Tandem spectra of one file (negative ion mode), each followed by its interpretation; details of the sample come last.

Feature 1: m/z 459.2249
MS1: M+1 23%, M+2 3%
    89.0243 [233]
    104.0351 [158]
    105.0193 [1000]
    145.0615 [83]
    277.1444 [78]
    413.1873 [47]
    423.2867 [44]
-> Tentative composition C22H35O10-. RT = 58 s CE 30.

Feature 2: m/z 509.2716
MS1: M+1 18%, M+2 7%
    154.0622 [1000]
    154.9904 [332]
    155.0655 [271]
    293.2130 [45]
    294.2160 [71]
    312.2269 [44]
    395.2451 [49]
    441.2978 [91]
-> Tentative composition C23H43NO9P-. The selected precursor is its M+1 isotope peak. RT = 58 s CE 30.

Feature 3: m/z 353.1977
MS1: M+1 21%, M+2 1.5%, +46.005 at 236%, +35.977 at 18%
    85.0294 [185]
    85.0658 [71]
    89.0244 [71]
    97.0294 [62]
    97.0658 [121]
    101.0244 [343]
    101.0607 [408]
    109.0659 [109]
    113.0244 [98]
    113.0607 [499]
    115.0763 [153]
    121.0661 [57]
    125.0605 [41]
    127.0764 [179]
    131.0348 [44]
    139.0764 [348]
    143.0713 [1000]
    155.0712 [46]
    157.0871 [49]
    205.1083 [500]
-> Likely formula C19H30O6 ([M-H]-, ion C19H29O6-). RT = 62 s CE 30.

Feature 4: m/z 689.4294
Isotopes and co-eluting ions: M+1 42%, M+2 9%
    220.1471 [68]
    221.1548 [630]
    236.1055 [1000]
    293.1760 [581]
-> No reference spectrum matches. Tentative formulas, best first: C39H61O10-, score 0.39. RT = 67 s CE 30.

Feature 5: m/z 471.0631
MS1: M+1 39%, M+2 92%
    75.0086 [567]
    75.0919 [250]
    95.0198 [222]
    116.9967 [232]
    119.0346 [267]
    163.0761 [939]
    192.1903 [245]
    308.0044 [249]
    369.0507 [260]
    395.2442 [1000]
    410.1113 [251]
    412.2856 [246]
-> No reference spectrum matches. No formula scored well. RT = 67 s CE 30.

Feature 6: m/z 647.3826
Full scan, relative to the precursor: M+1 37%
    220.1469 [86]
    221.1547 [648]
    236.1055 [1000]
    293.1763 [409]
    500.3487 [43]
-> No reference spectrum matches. Tentative formulas, best first: C36H55O10-, score 0.31. RT = 71 s CE 30.

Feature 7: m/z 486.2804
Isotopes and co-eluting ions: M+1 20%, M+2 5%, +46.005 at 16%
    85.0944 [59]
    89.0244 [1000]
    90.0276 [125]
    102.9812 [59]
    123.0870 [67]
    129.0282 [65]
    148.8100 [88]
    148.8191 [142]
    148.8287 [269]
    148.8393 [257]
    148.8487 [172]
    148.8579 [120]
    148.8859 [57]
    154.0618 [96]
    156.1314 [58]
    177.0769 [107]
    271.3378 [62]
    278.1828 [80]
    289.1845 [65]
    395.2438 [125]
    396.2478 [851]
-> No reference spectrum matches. No formula scored well. RT = 71 s CE 30.

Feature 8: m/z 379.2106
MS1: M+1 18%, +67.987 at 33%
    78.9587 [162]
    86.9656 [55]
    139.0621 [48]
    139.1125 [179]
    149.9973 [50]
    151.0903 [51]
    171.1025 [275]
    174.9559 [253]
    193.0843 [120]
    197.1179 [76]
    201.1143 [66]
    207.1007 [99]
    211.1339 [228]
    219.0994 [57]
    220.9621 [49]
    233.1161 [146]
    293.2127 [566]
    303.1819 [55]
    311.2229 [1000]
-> A weak lead: FA 18:2;O2, C18H32O4, [M-H+HCOONa]-. Another ion of the same compound would help confirm this. RT = 79 s CE 30.

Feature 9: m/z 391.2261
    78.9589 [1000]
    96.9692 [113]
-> Tentative composition C19H36O6P-. The spectrum may be mixed. RT = 89 s CE 30.
Ranked candidates for C19H37O6P [M-H]-: CPA(16:0/0:0), CCCCCCCCCCCCCCCC(=O)OCC1COP(=O)(O)O1: 0.20 | [3-[(Z)-hexadec-9-enoxy]-2-oxopropyl] dihydrogen phosphate, CCCCCCC=CCCCCCCCCOCC(=O)COP(=O)(O)O: 0.05 | none of these: 0.75

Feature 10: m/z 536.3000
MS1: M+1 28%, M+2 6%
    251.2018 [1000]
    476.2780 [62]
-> A weak lead: LPC 16:2, C24H46NO7P, [M+HCOO]-. RT = 90 s CE 30.

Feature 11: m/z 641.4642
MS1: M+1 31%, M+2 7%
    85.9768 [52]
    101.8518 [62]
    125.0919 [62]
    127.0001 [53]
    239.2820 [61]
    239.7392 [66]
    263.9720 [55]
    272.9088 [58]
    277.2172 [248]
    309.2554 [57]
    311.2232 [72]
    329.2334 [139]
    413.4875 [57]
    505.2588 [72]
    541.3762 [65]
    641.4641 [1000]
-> Tentative composition C36H65O9-. A better scan would help confirm this. RT = 90 s CE 30.

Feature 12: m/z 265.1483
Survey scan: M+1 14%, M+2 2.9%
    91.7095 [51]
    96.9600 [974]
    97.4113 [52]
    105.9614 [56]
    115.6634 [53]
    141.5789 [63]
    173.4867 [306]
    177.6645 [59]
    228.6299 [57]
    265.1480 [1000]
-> Likely formula C12H26O4S ([M-H]-, ion C12H25O4S-). A better scan would help confirm this. RT = 94 s CE 30.
Ranked candidates for C12H26O4S [M-H]-: Dodecyl sulfate, CCCCCCCCCCCCOS(=O)(=O)O: 0.30 | dodecan-5-yl hydrogen sulfate, CCCCCCCC(CCCC)OS(=O)(=O)O: 0.03 | none of these: 0.67

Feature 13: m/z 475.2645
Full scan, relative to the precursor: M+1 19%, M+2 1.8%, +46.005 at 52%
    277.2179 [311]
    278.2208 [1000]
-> Ion formula C23H41NO7P-; adduct and structure open. The selected precursor is its M+1 isotope peak. RT = 107 s CE 30.

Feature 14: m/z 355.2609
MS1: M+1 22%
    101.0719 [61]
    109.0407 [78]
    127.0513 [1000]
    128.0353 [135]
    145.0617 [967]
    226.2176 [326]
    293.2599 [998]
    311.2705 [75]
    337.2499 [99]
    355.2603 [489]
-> Likely Gln-C14:0, CCCCCCCCCCCCCC(=O)NC(CCC(N)=O)C(=O)O or a close isomer (C19H36N2O4, [M-H]-). RT = 108 s CE 30.
Ranked candidates for C19H36N2O4 [M-H]-: Gln-C14:0, CCCCCCCCCCCCCC(=O)NC(CCC(N)=O)C(=O)O: 0.83 | none of these: 0.17

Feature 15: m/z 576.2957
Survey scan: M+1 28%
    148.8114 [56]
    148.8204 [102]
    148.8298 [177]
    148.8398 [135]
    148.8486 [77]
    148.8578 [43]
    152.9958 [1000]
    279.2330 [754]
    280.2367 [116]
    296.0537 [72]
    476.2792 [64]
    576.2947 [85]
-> Tentative composition C27H47NO10P-. RT = 108 s CE 30.

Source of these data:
Organism or sample type: Helicoverpa armigera
Acquired on: Thermo Fusion Tribrid Orbitrap
Treatment: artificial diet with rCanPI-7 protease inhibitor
Method: negative mode
Time: late response (48 h)
Material: whole larvae
Medium: artificial diet
Sample: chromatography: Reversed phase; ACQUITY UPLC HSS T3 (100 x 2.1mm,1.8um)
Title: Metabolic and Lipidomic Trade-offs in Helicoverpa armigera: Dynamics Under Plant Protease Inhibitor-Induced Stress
